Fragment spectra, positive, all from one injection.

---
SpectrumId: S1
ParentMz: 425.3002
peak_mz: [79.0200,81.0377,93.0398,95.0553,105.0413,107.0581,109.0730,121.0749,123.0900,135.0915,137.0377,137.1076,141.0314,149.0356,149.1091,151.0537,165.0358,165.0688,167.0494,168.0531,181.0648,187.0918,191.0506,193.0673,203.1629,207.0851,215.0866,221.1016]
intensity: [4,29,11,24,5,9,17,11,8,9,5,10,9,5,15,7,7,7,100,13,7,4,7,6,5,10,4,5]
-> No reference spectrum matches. No formula scored well. Fragments with one fitting formula: 137.1076 C8H13N2+, 135.0915 C8H11N2+. Elutes at 5.8 min.

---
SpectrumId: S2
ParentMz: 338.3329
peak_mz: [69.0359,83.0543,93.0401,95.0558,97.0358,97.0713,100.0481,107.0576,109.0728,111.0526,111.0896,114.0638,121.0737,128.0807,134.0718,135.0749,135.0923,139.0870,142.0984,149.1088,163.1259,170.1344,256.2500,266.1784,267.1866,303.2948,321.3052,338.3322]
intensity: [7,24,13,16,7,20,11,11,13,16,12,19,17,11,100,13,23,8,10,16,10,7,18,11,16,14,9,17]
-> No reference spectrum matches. No formula scored well. Precursor loses H2O + NH3 to 303.2948. Elutes at 5.9 min.

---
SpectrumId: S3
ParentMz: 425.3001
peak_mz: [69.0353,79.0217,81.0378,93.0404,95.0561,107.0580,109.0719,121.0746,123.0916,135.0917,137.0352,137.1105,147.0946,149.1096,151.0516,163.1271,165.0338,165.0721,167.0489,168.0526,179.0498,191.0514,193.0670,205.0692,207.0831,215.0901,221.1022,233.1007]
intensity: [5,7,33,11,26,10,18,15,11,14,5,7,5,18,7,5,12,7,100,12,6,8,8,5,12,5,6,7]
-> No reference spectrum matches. No formula scored well. Fragments with one fitting formula: 135.0917 C8H11N2+, 123.0916 C7H11N2+. Elutes at 5.9 min.

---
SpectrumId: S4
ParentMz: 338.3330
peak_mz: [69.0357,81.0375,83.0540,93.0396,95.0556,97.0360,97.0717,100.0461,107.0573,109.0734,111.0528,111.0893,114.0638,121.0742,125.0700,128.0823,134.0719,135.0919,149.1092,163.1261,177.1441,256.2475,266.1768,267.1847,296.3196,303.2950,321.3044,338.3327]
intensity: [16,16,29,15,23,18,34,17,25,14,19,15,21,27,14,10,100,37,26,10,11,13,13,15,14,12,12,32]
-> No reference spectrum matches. No formula scored well. Precursor loses H2O + NH3 to 303.2950. Fragments with one fitting formula: 135.0919 C8H11N2+. Elutes at 5.9 min.

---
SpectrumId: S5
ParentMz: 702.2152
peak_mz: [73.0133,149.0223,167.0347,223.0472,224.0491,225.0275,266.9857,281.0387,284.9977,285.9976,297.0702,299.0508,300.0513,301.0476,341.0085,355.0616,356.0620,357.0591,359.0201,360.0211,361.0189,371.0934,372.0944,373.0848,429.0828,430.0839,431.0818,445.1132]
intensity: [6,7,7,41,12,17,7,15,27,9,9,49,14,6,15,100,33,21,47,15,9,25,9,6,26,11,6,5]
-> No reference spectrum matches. Candidate ion formulas, none certain: C32H36N3O15+ 0.09. Elutes at 6.3 min.

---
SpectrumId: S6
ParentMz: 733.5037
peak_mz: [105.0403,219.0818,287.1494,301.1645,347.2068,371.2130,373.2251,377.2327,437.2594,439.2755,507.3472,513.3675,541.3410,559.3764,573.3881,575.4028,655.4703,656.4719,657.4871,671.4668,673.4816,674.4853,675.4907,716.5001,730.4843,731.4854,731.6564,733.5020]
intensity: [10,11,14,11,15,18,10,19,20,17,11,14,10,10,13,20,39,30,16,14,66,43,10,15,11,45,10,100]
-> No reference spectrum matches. No formula scored well. Precursor loses C2H4O2 to 673.4816. Elutes at 6.4 min.

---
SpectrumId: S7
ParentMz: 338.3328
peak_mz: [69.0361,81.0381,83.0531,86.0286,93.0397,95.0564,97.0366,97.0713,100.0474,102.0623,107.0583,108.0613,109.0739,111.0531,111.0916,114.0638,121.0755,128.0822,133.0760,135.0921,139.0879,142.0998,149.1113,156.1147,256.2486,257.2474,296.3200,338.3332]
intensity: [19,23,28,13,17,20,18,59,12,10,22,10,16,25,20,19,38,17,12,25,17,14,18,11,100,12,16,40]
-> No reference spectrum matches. No formula scored well. Fragments with one fitting formula: 135.0921 C8H11N2+, 133.0760 C8H9N2+, 121.0755 C7H9N2+, 111.0916 C6H11N2+. Elutes at 6.4 min.

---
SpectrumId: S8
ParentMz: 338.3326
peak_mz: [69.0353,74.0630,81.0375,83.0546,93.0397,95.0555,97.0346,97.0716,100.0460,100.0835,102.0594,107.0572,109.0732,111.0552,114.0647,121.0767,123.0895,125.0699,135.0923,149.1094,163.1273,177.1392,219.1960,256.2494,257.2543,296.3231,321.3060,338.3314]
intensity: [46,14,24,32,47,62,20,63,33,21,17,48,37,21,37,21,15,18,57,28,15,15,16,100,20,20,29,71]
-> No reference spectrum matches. No formula scored well. Precursor loses NH3 to 321.3060. Fragments with one fitting formula: 135.0923 C8H11N2+, 111.0552 C5H7N2O+. Elutes at 6.5 min.

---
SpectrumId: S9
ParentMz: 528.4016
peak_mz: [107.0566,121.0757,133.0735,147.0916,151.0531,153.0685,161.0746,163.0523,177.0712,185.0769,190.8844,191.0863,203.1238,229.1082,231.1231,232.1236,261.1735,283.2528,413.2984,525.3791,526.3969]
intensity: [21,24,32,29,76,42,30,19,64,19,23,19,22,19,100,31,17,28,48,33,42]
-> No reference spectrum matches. No formula scored well. Fragments with one fitting formula: 147.0916 C9H11N2+, 121.0757 C7H9N2+. Elutes at 6.7 min.

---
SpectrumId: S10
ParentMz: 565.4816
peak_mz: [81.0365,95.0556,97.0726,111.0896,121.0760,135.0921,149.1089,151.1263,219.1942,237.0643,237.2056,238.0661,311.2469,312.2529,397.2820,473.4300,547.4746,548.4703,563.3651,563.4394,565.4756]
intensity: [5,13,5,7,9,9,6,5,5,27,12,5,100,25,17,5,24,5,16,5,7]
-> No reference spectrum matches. No formula scored well. Fragments with one fitting formula: 135.0921 C8H11N2+, 121.0760 C7H9N2+. Elutes at 6.9 min.

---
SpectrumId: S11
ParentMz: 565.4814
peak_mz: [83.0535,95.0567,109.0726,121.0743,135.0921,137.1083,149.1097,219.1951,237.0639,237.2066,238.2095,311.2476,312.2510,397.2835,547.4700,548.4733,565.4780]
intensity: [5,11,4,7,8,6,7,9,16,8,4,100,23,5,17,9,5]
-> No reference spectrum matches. No formula scored well. Precursor loses H2O to 547.4700. Fragments with one fitting formula: 135.0921 C8H11N2+. Elutes at 6.9 min.

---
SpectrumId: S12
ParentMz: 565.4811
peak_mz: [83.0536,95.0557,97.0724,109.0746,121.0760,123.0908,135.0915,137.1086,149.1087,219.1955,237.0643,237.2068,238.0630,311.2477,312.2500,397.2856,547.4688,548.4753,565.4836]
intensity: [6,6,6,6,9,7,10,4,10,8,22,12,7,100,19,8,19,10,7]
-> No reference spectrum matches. No formula scored well. Precursor loses H2O to 547.4688. Fragments with one fitting formula: 135.0915 C8H11N2+, 121.0760 C7H9N2+. Elutes at 6.9 min.

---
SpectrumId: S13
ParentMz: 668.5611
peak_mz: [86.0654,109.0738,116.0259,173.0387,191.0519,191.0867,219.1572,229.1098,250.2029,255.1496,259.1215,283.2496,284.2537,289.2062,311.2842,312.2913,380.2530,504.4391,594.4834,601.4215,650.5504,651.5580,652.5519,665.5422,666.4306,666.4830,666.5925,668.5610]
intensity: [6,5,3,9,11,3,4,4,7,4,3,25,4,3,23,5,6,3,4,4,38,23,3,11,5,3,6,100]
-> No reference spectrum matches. No formula scored well. Precursor loses H2O to 650.5504. Elutes at 7.3 min.

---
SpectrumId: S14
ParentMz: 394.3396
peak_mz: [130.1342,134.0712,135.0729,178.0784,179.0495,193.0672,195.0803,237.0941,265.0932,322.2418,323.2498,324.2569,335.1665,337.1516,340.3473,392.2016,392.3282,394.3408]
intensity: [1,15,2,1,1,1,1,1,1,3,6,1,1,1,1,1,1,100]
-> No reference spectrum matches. No formula scored well. Fragments with one fitting formula: 134.0712 C7H8N3+, 130.1342 C6H16N3+. Elutes at 7.6 min.

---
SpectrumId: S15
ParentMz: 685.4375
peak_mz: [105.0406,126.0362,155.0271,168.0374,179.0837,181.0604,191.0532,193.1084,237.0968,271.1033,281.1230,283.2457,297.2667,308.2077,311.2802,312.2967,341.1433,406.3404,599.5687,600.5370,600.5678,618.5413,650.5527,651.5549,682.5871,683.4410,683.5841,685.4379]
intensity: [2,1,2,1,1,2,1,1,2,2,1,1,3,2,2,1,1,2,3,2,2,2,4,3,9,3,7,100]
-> Composition C42H63NaO4P+; not identified further. Another ion of the same compound would help confirm this. Elutes at 7.9 min.

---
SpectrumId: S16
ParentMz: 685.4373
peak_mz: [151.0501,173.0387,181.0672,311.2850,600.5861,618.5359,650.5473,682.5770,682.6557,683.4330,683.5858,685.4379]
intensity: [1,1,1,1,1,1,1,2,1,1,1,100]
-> Composition C42H63NaO4P+; not identified further. Another ion of the same compound would help confirm this. Elutes at 7.9 min.

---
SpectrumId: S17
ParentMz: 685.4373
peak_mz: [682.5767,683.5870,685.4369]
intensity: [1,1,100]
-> Tentative composition C42H63NaO4P+. Another ion of the same compound would help confirm this. Elutes at 7.9 min.

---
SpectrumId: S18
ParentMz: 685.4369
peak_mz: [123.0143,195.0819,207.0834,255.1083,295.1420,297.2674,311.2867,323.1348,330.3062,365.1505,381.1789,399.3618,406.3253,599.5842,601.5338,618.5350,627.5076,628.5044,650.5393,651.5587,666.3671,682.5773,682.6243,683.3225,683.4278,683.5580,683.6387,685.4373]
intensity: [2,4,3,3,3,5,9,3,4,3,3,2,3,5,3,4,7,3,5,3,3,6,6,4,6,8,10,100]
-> Composition C42H63NaO4P+; not identified further. Another ion of the same compound would help confirm this. Elutes at 8.6 min.

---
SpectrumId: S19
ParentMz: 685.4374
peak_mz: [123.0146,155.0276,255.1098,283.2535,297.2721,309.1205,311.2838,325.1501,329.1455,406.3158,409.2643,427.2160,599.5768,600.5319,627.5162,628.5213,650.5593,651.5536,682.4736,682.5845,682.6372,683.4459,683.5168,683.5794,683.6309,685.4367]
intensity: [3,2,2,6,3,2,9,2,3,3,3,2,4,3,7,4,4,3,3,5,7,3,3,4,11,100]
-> Composition C42H63NaO4P+; not identified further. Another ion of the same compound would help confirm this. Elutes at 8.6 min.

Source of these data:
Organism or sample type: Lyngbya sp.
Mass spectrometer: impact HD
Material: cyanobacterial biomass
Extract: dichloromethane-methanol (2:1)
Setting: Papua New Guinea
Latitude and longitude as deposited: 4.27 S, 152.34 E
Shrimp association: shrimp
Project: Moorena bouillonii extracts
